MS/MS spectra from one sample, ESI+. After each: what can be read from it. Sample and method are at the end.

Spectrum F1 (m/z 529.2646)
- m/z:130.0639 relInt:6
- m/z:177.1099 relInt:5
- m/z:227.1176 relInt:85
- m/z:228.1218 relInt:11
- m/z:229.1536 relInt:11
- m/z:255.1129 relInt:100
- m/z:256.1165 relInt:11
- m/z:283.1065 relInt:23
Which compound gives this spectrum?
Ion formula probably C27H37N4O7+. This ion alone may not settle the call. (p = 0.88). Retention 6.5 min.
Assigned peaks: 283.1065 C16H15N2O3+; 255.1129 C15H15N2O2+; 229.1536 C11H21N2O3+; 227.1176 C14H15N2O+

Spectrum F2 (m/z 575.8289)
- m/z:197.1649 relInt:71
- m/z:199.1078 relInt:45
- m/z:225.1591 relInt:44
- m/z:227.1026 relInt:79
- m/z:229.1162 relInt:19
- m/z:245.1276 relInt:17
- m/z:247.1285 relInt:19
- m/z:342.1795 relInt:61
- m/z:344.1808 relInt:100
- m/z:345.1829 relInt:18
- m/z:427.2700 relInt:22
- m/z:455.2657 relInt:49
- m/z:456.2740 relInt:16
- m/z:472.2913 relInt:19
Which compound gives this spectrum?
No confident formula. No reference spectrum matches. Retention 6.1 min.

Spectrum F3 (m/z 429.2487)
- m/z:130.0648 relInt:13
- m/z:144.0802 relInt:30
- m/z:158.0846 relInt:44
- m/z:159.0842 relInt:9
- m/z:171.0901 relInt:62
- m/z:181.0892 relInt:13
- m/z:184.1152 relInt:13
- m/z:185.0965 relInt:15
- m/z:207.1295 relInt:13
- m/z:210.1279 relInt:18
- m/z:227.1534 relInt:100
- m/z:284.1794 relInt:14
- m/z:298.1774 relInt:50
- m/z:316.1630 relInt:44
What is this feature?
Ion C23H33N4O4+, likely [M+H]+ of C23H32N4O4; structure open. (p = 0.76). Retention 6.5 min.
Assigned peaks: 298.1774 C17H22N4O+•; 227.1534 C15H19N2+; 210.1279 C15H16N+; 185.0965 C13H13O+; 181.0892 C13H11N+•; 144.0802 C10H10N+; 130.0648 C9H8N+

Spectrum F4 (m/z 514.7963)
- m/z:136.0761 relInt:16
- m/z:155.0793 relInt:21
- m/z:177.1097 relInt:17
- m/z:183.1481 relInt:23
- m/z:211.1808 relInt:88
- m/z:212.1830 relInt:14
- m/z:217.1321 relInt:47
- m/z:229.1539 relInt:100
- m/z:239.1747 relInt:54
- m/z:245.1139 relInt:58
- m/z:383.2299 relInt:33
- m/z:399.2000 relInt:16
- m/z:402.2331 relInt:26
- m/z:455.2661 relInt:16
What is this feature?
No confident formula. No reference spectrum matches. Retention 6.0 min.

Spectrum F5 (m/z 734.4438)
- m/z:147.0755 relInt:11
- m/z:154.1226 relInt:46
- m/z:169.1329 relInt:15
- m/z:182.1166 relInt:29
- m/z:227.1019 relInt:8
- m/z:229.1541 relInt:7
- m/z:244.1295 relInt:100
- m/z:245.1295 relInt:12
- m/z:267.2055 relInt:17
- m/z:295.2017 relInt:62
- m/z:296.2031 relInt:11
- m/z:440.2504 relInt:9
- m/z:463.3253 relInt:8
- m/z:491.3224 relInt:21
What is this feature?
Ion C36H60N7O9+, likely [M+H]+ of C36H59N7O9; structure open. (p = 0.77). Retention 6.6 min.
Assigned peaks: 463.3253 C24H47O8+; 440.2504 C20H34N5O6+; 295.2017 C16H27N2O3+; 267.2055 C15H27N2O2+; 229.1541 C11H21N2O3+; 227.1019 C10H15N2O4+; 182.1166 C10H16NO2+; 169.1329 C9H17N2O+; 154.1226 C9H16NO+; 147.0755 C5H11N2O3+

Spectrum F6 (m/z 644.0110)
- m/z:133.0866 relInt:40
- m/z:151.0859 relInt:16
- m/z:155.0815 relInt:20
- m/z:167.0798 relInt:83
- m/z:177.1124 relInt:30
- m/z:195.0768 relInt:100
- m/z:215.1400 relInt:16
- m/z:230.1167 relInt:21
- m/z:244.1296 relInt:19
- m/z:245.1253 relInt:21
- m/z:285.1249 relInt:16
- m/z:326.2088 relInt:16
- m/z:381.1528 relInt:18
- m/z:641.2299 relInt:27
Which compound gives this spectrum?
Small ions: 155.0815 C7H11N2O2+, 151.0859 C8H11N2O+. No confident formula. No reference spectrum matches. Retention 6.3 min.

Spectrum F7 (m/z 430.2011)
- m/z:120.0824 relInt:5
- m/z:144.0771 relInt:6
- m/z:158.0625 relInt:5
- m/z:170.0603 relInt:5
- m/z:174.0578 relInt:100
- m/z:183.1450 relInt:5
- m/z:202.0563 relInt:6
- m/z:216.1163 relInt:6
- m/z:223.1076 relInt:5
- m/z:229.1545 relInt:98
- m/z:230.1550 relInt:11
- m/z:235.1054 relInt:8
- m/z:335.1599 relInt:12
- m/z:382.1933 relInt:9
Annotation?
Ion C19H32N3O6S+, likely [M+H]+ of C19H31N3O6S; structure open. Likely class: Carboxylic acids and derivatives. (p = 0.71). Retention 6.3 min.
Assigned peaks: 335.1599 C17H23N2O5+ loss of C2H9NOS; 229.1545 C11H21N2O3+; 223.1076 C11H15N2O3+; 216.1163 C9H18N3OS+; 174.0578 C7H12NO2S+; 170.0603 C11H8NO+; 158.0625 C7H12NOS+; 144.0771 C5H10N3O2+

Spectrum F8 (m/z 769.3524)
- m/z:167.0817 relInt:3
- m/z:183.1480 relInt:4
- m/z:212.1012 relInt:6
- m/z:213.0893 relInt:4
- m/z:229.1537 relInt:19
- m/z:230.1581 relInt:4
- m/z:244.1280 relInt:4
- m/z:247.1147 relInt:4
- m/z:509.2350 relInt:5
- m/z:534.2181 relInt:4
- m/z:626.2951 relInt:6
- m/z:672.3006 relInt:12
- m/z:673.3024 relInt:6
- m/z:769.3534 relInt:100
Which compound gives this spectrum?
Ion C39H50N6NaO9+, likely [M+Na]+ of C39H50N6O9; structure open. Likely class: Polypeptides. This ion alone may not settle the call. (p = 0.88). Retention 6.0 min.
Assigned peaks: 769.3534 C39H50N6NaO9+ precursor; 229.1537 C11H21N2O3+; 213.0893 C12H11N3O+•; 183.1480 C10H19N2O+; 167.0817 C8H11N2O2+

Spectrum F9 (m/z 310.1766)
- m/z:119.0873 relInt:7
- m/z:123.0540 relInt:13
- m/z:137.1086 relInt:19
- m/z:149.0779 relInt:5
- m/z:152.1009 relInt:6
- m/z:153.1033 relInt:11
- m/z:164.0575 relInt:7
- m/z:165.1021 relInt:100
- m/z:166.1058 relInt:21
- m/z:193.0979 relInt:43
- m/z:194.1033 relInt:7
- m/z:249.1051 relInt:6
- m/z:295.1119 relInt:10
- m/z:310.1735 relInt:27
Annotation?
Ion C15H24N3O4+, likely [M+H]+ of C15H23N3O4; structure open. This scan alone may not settle the call. (p = 0.77). Retention 6.5 min.
Assigned peaks: 310.1735 C15H24N3O4+ precursor; 193.0979 C10H13N2O2+; 165.1021 C9H13N2O+
Possible structures for C15H25N3O5 [M+H-H2O]+ (probability): Zelquistinel, CC(O)C(C(N)=O)N1CC2(CCCN2C(=O)OC(C)(C)C)C1=O 0.11; not listed 0.89

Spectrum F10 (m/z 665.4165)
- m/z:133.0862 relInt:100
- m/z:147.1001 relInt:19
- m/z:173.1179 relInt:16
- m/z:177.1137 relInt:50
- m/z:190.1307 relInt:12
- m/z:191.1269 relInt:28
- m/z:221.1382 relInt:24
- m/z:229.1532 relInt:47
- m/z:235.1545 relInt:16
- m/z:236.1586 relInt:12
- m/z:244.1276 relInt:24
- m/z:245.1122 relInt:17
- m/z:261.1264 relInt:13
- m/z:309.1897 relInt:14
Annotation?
Small ions: 133.0862 C6H13O3+. Often a marker: 133.0862 (polyethylene glycol unit); isomers are possible. No confident formula. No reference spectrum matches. Retention 6.6 min.

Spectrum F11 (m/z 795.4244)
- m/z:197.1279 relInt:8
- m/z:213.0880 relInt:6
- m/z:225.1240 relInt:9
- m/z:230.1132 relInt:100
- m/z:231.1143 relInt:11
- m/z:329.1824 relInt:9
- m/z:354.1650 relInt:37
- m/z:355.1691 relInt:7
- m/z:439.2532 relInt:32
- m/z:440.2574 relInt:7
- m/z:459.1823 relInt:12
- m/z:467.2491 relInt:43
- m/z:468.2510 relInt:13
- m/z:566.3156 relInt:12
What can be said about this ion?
Ion C36H59N8O12+, likely [M+H]+ of C36H58N8O12; structure open. (p = 0.79). Retention 5.8 min.
Assigned peaks: 566.3156 C26H48NO12+; 459.1823 C17H27N6O9+; 354.1650 C16H24N3O6+; 230.1132 C9H16N3O4+; 225.1240 C11H17N2O3+; 213.0880 C10H9N6+; 197.1279 C10H17N2O2+
Possible structures for C36H58N8O12 [M+H]+ (probability): CCC(C)C(NC(=O)C(CCC(=O)O)NC(=O)C(CC(C)C)NC(=O)C1CCC(=O)N1)C(=O)NC(C(=O)N1CCCC1C(=O)NC(CC(N)=O)C(=O)O)C(C)C (in silico) 0.08; CCC(C)C(NC(=O)C1CCC(=O)N1)C(=O)NC(CCC(=O)O)C(=O)NC(C(=O)NC(C(=O)N1CCCC1C(=O)NC(CC(N)=O)C(=O)O)C(C)C)C(C)CC (in silico) 0.03; not listed 0.89

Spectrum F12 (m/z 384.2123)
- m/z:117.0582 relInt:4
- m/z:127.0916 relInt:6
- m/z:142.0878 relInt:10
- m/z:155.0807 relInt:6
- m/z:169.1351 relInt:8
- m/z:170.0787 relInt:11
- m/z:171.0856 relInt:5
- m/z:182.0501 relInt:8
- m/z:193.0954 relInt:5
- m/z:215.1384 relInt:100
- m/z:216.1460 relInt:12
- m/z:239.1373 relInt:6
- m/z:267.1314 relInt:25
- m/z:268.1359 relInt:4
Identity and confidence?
Ion C18H30N3O6+, likely [M+H]+ of C18H29N3O6; structure open. This scan alone may not settle the call. (p = 0.90). Retention 6.4 min.
Assigned peaks: 215.1384 C10H19N2O3+; 155.0807 C7H11N2O2+

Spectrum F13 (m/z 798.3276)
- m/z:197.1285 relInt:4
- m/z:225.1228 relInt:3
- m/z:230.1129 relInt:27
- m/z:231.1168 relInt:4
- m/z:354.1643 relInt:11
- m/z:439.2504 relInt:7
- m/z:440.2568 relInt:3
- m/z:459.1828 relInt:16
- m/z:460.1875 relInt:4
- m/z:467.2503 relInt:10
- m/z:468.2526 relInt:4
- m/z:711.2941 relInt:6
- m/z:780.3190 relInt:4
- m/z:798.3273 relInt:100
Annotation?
Ion C35H49N7NaO13+, likely [M+Na]+ of C35H49N7O13; structure open. Likely class: Polypeptides. This ion alone may not settle the call. (p = 0.86). Retention 5.8 min.
Assigned peaks: 798.3273 C35H49N7NaO13+ precursor; 780.3190 C35H47N7NaO12+ loss of H2O; 711.2941 C32H44N6NaO11+ loss of C3H5NO2; 439.2504 C16H35N6O8+; 225.1228 C11H17N2O3+; 197.1285 C10H17N2O2+

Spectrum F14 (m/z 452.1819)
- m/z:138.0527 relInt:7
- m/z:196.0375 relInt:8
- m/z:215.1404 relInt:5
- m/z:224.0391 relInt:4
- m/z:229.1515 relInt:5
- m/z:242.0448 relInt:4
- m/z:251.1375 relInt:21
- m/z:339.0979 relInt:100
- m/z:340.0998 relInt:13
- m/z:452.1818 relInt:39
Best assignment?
Ion C19H31N3NaO6S+, likely [M+Na]+ of C19H31N3O6S; structure open. Likely class: Carboxylic acids and derivatives. (p = 0.89). Retention 6.3 min.
Assigned peaks: 452.1818 C19H31N3NaO6S+ precursor; 339.0979 C13H20N2NaO5S+; 229.1515 C9H22N2NaO3+; 215.1404 C13H20NaO+; 138.0527 C5H9NNaO2+

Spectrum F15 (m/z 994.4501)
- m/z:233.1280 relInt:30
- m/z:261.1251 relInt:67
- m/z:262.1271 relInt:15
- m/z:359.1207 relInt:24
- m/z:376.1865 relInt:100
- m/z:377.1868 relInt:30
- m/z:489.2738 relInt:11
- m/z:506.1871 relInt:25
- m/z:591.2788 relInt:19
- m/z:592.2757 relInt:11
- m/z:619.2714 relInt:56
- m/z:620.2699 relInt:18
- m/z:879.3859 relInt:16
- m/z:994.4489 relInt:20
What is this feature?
Ion formula probably C47H64N9O15+. (p = 0.61). Retention 6.2 min.
Assigned peaks: 994.4489 C47H64N9O15+ precursor; 879.3859 C42H55N8O13+; 377.1868 C11H29N4O10+; 359.1207 C14H15N8O4+; 261.1251 C17H15N3+•; 233.1280 C13H17N2O2+

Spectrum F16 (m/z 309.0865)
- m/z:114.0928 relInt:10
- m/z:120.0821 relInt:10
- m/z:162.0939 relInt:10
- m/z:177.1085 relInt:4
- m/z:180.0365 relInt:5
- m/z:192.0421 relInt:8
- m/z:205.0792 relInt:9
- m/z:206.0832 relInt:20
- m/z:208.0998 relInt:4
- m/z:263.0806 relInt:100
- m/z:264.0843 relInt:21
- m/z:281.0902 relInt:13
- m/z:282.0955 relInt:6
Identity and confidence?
Ion C17H13N2O4+, likely [M+H]+ of C17H12N2O4; structure open. (p = 0.86). Retention 6.3 min.
Assigned peaks: 263.0806 C16H11N2O2+ loss of CH2O2; 206.0832 C14H10N2+•
Possible structures for C17H12N2O4 [M+H]+ (probability): Flazin, O=C(O)c1cc2c([nH]c3ccccc32)c(-c2ccc(CO)o2)n1 0.47; not listed 0.53

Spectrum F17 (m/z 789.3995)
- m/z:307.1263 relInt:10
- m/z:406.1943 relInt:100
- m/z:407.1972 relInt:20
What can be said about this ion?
Ion formula probably C36H58N6NaO12+. (p = 0.51). Retention 6.4 min.
Assigned peaks: 406.1943 C18H29N3NaO6+

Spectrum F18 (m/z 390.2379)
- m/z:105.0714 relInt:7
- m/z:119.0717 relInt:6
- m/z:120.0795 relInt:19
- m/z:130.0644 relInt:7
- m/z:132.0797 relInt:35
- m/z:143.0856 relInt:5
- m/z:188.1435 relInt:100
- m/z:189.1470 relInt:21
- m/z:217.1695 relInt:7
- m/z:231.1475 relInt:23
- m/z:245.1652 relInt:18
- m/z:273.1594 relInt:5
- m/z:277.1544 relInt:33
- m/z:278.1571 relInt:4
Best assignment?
Ion formula probably C21H32N3O4+. (p = 0.78). Retention 6.6 min.
Assigned peaks: 277.1544 C15H21N2O3+; 273.1594 C16H21N2O2+; 245.1652 C15H21N2O+; 217.1695 C14H21N2+; 188.1435 C13H18N+; 143.0856 C11H11+; 132.0797 C9H10N+; 130.0644 C9H8N+

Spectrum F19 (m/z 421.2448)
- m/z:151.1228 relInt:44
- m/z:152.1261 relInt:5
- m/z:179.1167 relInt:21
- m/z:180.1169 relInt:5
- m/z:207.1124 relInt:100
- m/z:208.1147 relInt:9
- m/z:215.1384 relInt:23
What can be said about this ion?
Ion C21H33N4O5+, likely [M+H]+ of C21H32N4O5; structure open. (p = 0.81). Retention 6.4 min.
Assigned peaks: 215.1384 C10H19N2O3+; 207.1124 C11H15N2O2+; 179.1167 C10H15N2O+; 151.1228 C9H15N2+

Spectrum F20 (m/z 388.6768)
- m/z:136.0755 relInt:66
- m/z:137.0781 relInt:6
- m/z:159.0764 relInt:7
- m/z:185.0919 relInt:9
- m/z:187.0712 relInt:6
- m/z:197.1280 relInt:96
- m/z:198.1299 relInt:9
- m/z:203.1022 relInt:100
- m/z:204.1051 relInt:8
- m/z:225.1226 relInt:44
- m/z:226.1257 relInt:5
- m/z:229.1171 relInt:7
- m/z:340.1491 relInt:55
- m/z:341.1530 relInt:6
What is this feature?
Small ions: 159.0764 C6H11N2O3+, 136.0755 C8H10NO+. Often a marker: 136.0755 (tyrosine immonium); isomers are possible. No confident formula. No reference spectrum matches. Retention 5.8 min.

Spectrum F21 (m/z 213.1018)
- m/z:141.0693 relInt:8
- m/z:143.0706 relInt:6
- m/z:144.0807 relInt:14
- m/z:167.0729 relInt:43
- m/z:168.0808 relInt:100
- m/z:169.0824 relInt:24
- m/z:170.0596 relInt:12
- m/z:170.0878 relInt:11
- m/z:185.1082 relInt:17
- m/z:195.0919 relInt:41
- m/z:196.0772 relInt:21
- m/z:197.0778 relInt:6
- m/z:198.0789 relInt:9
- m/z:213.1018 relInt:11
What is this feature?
Ion formula probably C13H13N2O+. This spectrum alone may not be enough to confirm it. (p = 0.72). Retention 6.0 min.
Assigned peaks: 213.1018 C13H13N2O+ precursor; 195.0919 C13H11N2+ loss of H2O; 170.0596 C11H8NO+ loss of C2H5N; 168.0808 C12H10N+ loss of CH3NO; 167.0729 C12H9N+•; 144.0807 C10H10N+ loss of C3H3NO; 141.0693 C11H9+ loss of C2H4N2O

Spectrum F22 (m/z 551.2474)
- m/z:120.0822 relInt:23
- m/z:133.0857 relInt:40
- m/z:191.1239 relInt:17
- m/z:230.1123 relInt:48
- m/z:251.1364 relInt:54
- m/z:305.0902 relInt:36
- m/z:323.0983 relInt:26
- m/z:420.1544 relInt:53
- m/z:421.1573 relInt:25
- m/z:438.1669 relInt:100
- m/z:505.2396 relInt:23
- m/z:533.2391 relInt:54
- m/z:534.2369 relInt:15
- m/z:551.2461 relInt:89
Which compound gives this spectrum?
Small ions: 133.0857 C6H13O3+. Often a marker: 133.0857 (polyethylene glycol unit); isomers are possible. No confident formula. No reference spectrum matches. Retention 6.5 min.

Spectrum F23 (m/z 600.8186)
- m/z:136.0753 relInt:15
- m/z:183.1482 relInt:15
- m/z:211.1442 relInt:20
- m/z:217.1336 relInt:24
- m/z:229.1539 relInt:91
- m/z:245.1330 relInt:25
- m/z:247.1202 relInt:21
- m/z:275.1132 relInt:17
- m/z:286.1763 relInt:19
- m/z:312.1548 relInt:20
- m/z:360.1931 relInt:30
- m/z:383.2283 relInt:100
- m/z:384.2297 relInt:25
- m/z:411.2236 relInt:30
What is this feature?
Small ions: 136.0753 C8H10NO+. No confident formula. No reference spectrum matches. Retention 6.1 min.

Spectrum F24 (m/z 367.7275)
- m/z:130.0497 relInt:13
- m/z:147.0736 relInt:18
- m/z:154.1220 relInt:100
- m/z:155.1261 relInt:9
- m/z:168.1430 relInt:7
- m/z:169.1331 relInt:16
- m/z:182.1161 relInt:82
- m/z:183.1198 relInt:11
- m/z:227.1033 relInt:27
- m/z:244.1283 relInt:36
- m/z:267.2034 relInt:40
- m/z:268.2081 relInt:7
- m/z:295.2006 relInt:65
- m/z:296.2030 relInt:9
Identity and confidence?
Small ions: 154.1220 C9H16NO+, 130.0497 C5H8NO3+. No confident formula. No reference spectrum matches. Retention 6.6 min.

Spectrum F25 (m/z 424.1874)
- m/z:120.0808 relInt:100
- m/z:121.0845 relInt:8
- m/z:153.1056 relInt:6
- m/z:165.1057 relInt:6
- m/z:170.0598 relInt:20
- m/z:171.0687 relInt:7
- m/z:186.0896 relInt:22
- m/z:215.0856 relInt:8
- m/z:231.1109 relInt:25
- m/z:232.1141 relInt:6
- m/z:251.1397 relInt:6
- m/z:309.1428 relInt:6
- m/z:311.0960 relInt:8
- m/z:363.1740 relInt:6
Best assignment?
Ion C23H26N3O5+, likely [M+H]+ of C23H25N3O5; structure open. This scan alone may not settle the call. (p = 0.75). Retention 6.5 min.
Assigned peaks: 215.0856 C17H11+; 170.0598 C11H8NO+; 120.0808 C8H10N+

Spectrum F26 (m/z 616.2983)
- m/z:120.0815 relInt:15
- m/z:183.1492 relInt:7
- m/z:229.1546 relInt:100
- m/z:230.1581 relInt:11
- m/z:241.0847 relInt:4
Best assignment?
Ion C30H42N5O9+, likely [M+H]+ of C30H41N5O9; structure open. (p = 0.80). Retention 5.9 min.
Assigned peaks: 241.0847 C15H13O3+; 229.1546 C11H21N2O3+; 183.1492 C10H19N2O+; 120.0815 C8H10N+
Possible structures for C30H41N5O9 [M+H]+ (probability): CCC(C)C(NC(=O)C1CCCN1C(=O)C(Cc1ccccc1)NC(=O)C(CCC(=O)O)NC(=O)C1CCC(=O)N1)C(=O)O (in silico) 0.07; CC(C)CC(NC(=O)C1CCCN1C(=O)C(Cc1ccccc1)NC(=O)C(CCC(=O)O)NC(=O)C1CCC(=O)N1)C(=O)O (in silico) 0.04; not listed 0.89

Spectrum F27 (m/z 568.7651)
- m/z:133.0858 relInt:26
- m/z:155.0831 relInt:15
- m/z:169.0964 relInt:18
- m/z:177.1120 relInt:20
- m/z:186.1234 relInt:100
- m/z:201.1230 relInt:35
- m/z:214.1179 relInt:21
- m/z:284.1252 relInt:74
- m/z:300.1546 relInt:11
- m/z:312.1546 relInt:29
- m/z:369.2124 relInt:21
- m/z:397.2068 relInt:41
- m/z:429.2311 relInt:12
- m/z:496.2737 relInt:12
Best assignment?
Small ions: 133.0858 C6H13O3+. Often a marker: 133.0858 (polyethylene glycol unit); isomers are possible. No confident formula. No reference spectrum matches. Retention 6.6 min.

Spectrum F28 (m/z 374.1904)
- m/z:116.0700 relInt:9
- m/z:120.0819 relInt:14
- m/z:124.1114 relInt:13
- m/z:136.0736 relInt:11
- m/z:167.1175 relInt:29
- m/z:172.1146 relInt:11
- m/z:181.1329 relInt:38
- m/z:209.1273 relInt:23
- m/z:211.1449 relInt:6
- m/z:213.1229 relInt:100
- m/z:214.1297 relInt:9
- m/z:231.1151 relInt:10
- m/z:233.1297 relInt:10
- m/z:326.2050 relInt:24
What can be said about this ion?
Small ions: 167.1175 C9H15N2O+, 124.1114 C8H14N+, 116.0700 C5H10NO2+. No confident formula. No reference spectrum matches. Retention 6.0 min.

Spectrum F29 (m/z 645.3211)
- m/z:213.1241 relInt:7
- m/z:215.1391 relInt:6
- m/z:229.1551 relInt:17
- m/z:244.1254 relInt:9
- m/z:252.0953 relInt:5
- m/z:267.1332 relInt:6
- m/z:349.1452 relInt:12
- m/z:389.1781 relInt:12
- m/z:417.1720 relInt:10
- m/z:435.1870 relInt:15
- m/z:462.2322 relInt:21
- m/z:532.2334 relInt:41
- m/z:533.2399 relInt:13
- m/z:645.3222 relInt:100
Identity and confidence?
Ion C29H46N6NaO9+, likely [M+Na]+ of C29H46N6O9; structure open. (p = 0.82). Retention 6.0 min.
Assigned peaks: 645.3222 C29H46N6NaO9+ precursor; 462.2322 C20H33N5NaO6+; 417.1720 C15H25N6O8+; 252.0953 C9H15N3NaO4+; 244.1254 C5H18N5O6+; 215.1391 C10H19N2O3+; 213.1241 C13H18NaO+

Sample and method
Species: Cutibacterium acnes
MS platform: maXis
Medium: BHI with XAD16
Method: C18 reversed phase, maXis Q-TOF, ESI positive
Extract: methanol-water (4:1)
Material: culture XAD16 extract
Setting: anaerobic
Treatment: monoculture
Strain: KPA171202
Title: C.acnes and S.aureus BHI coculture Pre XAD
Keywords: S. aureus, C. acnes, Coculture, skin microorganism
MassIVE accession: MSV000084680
